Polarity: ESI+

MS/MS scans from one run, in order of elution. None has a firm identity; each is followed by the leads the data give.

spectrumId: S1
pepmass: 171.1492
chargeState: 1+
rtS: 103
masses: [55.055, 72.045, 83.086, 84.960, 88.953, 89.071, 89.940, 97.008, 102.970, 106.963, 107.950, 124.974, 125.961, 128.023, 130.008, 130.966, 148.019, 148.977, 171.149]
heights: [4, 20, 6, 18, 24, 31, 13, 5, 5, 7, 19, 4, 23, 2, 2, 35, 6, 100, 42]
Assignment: Tentative composition C9H19N2O+. Much of the strong signal is not assigned to this ion.

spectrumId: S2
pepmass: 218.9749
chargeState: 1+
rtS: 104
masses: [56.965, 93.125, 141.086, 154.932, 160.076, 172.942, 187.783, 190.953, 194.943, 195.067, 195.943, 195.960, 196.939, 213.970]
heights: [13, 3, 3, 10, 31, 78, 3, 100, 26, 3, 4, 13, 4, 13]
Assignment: Reads as inorganic or metal-containing ion. Confidence 0.80.

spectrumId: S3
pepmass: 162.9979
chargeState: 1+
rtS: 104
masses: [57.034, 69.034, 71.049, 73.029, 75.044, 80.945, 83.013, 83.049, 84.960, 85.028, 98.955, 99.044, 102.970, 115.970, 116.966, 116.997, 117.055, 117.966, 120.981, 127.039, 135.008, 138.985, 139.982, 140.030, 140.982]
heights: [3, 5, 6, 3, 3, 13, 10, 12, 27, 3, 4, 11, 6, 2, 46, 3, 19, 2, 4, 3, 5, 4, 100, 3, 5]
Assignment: Reads as inorganic or metal-containing ion. This scan alone may not settle the call. Confidence 0.78.

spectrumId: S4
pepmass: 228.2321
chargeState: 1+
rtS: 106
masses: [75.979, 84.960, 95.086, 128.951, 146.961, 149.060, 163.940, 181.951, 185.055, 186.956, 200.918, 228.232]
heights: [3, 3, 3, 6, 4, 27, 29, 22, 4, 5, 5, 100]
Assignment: Reads as inorganic or metal-containing ion. This scan alone may not settle the call. Confidence 0.78.

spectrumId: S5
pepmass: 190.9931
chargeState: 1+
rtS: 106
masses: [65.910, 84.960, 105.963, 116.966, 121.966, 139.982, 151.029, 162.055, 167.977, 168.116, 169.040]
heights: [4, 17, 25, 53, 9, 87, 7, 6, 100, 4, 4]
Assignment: Reads as inorganic or metal-containing ion. Confidence 0.80.

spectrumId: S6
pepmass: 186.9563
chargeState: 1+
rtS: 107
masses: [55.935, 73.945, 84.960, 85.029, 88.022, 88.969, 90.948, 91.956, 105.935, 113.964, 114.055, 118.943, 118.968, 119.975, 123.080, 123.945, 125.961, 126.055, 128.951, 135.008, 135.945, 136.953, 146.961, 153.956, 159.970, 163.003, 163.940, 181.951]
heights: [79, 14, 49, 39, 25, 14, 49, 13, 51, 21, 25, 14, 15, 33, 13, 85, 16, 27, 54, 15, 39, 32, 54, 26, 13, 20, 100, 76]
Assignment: Reads as inorganic or metal-containing ion. Confidence 0.80.

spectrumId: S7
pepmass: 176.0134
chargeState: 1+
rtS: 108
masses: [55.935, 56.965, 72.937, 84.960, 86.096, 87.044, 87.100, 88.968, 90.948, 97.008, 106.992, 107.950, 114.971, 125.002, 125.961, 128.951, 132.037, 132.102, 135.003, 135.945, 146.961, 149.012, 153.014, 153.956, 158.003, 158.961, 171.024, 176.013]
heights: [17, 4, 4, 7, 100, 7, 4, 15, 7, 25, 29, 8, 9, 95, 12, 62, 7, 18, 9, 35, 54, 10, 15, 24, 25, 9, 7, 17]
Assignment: Likely iron adduct ion: FeC5H12O3+. This scan alone may not settle the call. Confidence 0.95.

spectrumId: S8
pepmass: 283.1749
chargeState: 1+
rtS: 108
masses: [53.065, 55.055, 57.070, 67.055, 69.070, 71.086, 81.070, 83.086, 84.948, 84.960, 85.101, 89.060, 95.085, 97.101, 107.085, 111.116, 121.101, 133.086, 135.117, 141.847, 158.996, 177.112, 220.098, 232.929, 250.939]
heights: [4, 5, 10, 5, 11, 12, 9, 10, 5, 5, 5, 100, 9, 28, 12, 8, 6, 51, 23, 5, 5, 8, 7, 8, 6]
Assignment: [M+H]+ of C12H26O7, probably Hexaethylene glycol, OCCOCCOCCOCCOCCOCCO. Class: Organooxygen compounds. Confidence 0.81.
Assigned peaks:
  55.055 = C4H7+
  57.070 = C4H9+
  67.055 = C5H7+
  69.070 = C5H9+
  71.086 = C5H11+
  81.070 = C6H9+
  83.086 = C6H11+
  85.101 = C6H13+ loss of C6H14O7
  89.060 = C4H9O2+ (piece *CCOCCO)
  95.085 = C7H11+ loss of C5H16O7
  97.101 = C7H13+ loss of C5H14O7
  107.085 = C8H11+ loss of C4H16O7
  111.116 = C8H15+ loss of C4H12O7
  121.101 = C9H13+ loss of C3H14O7
  133.086 = C6H13O3+ (piece *CCOCCOCCO)
  135.117 = C10H15+ loss of C2H12O7
  177.112 = C8H17O4+ (piece *CCOCCOCCOCCO)
Chance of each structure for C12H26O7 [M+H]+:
  Hexaethylene glycol, OCCOCCOCCOCCOCCOCCO (0.81)
  none of these (0.19)

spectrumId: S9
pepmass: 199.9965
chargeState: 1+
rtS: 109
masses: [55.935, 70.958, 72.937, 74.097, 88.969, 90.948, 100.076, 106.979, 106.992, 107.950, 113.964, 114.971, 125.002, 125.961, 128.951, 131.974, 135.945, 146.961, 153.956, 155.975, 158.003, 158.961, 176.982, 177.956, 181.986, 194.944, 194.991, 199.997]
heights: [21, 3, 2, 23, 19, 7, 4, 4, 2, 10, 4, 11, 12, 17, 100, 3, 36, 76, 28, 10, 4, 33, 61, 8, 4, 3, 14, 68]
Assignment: Reads as inorganic or metal-containing ion. Confidence 0.80.

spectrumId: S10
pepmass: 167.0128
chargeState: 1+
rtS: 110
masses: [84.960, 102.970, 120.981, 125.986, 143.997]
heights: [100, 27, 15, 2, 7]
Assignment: Reads as inorganic or metal-containing ion. Confidence 0.80.

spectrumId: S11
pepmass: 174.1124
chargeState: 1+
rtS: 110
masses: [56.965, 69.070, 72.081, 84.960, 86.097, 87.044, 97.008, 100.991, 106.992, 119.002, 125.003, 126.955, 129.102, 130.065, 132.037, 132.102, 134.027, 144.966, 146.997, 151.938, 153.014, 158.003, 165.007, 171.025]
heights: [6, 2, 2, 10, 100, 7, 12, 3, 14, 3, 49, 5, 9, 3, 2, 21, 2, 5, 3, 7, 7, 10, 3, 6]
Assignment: C8H16NO3+; most likely C8H15NO3 as [M+H]+. No structure assigned. Confidence 0.89.
Assigned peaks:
  86.097 = C5H12N+ loss of C3H4O3
  87.044 = C4H7O2+ loss of C4H9NO
  132.102 = C6H14NO2+ loss of C2H2O
Chance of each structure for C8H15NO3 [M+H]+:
  N-acetyl-l-leucine, CC(=O)NC(CC(C)C)C(=O)O (0.22)
  N-acetyl-d-norleucine, CCCCC(NC(C)=O)C(=O)O (0.07)
  none of these (0.71)

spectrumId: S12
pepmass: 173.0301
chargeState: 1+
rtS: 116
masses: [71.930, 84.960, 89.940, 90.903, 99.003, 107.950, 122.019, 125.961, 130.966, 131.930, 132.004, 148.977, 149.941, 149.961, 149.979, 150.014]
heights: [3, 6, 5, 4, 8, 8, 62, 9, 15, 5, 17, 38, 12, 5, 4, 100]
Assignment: Reads as inorganic or metal-containing ion. This scan alone may not settle the call. Confidence 0.78.

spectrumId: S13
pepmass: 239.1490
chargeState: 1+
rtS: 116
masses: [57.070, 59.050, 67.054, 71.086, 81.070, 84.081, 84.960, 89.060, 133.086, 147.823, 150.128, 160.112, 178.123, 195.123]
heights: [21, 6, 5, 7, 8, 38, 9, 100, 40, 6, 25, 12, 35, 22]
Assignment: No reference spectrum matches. Formula: undetermined. Low-mass fragments fit 89.060 C4H9O2+, 84.081 C5H10N+, 71.086 C5H11+, 59.050 C3H7O+, 57.070 C4H9+.

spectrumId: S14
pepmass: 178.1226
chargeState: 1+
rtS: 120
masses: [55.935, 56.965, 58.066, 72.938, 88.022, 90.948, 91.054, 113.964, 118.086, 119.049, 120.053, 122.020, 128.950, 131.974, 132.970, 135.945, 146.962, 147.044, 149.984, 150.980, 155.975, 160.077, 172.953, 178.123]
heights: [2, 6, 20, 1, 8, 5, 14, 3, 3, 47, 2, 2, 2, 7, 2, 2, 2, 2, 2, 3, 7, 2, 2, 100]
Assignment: Composition C11H16NO+; not identified further. This scan alone may not settle the call. Confidence 0.98.
Assigned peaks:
  58.066 = C3H8N+ loss of C8H8O
  91.054 = C7H7+ loss of C4H9NO
  119.049 = C8H7O+ loss of C3H9N
  178.123 = C11H16NO+ (precursor)
Chance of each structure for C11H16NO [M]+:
  (2-formylphenyl)methyl-trimethylazanium, C[N+](C)(C)Cc1ccccc1C=O (0.30)
  (3-formylphenyl)methyl-trimethylazanium, C[N+](C)(C)Cc1cccc(C=O)c1 (0.25)
  trimethyl(phenacyl)azanium, C[N+](C)(C)CC(=O)c1ccccc1 (0.09)
  (4-formylphenyl)methyl-trimethylazanium, C[N+](C)(C)Cc1ccc(C=O)cc1 (0.07)
  none of these (0.29)

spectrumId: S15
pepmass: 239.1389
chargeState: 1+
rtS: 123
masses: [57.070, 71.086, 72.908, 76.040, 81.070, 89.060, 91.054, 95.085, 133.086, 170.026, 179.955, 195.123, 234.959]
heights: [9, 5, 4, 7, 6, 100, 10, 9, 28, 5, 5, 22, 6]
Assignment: C12H19N2O3+; most likely C12H18N2O3 as [M+H]+. No structure assigned. Class: Carboxylic acids and derivatives. This scan alone may not settle the call. Confidence 0.86.
Assigned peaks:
  57.070 = C4H9+ loss of C8H10N2O3
  71.086 = C5H11+ loss of C7H8N2O3
  76.040 = C2H6NO2+ loss of C10H13NO
  81.070 = C6H9+ loss of C6H10N2O3
  91.054 = C7H7+ loss of C5H12N2O3
  95.085 = C7H11+ loss of C5H8N2O3

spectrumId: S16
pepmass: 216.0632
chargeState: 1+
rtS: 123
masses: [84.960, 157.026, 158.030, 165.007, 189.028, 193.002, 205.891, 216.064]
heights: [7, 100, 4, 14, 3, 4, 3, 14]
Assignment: [M+Na]+ of C10H11NO3, probably Phenylacetylglycine, O=C(O)CNC(=O)Cc1ccccc1. Class: Carboxylic acids and derivatives. Another ion of the same compound would help confirm this. Confidence 0.86.
Assigned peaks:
  157.026 = C8H6NaO2+ loss of C2H5NO
  216.064 = C10H11NNaO3+ (precursor)

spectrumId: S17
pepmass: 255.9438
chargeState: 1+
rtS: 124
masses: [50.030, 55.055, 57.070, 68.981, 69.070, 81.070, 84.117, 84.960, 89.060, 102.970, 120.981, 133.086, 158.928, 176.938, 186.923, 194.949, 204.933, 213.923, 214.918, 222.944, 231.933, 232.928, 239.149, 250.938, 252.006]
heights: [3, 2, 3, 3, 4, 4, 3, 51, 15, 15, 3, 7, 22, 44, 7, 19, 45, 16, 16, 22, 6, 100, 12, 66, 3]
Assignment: Reads as inorganic or metal-containing ion. Confidence 0.80.

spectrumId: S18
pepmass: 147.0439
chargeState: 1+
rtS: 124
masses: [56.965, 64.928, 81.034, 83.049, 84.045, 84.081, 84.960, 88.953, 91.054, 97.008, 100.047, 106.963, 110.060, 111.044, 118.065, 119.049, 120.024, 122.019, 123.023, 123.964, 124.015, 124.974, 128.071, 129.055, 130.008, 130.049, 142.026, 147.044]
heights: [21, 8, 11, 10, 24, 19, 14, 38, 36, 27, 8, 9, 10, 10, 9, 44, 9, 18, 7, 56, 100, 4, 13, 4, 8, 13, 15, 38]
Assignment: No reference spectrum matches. Formula: undetermined. Neutral losses: CO to 119.049. Low-mass fragments fit 91.054 C7H7+, 84.081 C5H10N+, 84.045 C4H6NO+, 83.049 C5H7O+, 81.034 C5H5O+.

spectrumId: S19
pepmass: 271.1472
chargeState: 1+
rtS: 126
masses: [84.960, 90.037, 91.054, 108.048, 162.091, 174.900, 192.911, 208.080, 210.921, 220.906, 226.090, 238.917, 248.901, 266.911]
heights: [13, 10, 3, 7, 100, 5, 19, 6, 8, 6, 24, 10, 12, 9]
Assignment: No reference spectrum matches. Ranked ion formulas (unconfirmed): C13H23N2O2S+ (score 0.25, explains 45%). Neutral losses: C2H7N to 226.090.
